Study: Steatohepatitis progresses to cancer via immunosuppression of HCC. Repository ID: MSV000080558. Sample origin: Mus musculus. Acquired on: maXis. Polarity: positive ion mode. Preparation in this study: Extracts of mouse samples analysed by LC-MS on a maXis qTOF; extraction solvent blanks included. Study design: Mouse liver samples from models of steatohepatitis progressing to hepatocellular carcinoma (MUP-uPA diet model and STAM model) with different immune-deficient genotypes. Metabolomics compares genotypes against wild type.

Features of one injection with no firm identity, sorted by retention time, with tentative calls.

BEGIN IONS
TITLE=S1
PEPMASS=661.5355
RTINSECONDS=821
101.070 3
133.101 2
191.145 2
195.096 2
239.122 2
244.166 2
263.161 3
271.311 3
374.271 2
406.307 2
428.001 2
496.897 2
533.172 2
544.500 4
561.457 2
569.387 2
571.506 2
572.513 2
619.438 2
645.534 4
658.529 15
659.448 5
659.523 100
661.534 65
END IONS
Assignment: Likely inorganic or metal-containing ion. This scan alone may not settle the call.

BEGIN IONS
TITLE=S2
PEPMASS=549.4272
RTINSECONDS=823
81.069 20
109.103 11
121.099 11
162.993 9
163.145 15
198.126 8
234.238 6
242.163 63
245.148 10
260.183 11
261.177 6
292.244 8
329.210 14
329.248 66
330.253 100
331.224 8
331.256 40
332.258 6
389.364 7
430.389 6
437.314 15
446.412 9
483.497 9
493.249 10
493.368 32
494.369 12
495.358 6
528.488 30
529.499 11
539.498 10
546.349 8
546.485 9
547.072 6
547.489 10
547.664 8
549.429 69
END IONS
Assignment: Neutral losses: C4H8 to 493.368. By mass alone: 109.103 C8H13+. Candidate ion formulas, none certain: C32H57N2O5+ (73% of fragment height).

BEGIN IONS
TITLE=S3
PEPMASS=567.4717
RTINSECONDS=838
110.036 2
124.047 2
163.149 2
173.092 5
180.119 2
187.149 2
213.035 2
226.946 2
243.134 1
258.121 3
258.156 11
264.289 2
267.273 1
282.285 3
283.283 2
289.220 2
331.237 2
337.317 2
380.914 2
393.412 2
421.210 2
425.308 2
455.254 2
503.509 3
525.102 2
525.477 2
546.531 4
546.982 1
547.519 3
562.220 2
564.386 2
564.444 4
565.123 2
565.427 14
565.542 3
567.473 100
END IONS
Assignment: Tentative composition C36H64NaO3+. Another ion of the same compound would help confirm this.

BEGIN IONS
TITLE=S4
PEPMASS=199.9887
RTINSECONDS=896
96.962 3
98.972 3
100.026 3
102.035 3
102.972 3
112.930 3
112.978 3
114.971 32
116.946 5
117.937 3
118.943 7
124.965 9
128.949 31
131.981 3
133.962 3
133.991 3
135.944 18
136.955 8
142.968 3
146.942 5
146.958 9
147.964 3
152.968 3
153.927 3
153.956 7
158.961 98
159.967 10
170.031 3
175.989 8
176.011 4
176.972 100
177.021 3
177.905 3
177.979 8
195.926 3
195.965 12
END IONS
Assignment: Likely inorganic or metal-containing ion.
